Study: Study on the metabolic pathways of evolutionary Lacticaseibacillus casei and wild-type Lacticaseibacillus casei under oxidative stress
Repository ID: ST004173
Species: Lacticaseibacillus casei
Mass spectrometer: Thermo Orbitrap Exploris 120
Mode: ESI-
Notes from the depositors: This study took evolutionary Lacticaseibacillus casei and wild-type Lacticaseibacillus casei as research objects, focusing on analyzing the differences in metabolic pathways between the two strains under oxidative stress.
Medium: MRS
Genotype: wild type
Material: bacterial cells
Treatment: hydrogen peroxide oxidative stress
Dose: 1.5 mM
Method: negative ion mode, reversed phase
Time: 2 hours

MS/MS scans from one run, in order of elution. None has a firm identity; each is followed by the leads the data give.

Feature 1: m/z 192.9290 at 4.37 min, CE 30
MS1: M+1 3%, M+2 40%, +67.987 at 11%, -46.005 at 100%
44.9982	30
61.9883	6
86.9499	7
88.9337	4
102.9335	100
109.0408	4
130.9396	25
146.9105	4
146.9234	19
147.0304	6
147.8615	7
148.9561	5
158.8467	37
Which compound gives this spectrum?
Reads as inorganic or metal-containing ion. Confidence 0.80.

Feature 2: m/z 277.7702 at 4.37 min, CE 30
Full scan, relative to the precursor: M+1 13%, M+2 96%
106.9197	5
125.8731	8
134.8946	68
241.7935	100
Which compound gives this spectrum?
Reads as inorganic or metal-containing ion. Confidence 0.80.

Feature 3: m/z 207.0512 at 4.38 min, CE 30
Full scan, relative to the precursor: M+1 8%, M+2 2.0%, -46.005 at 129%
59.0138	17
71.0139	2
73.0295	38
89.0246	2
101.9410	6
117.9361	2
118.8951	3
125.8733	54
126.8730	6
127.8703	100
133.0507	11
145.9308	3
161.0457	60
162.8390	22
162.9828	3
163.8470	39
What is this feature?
Composition C7H11O7-; not identified further. Much of the strong signal is not assigned to this ion.
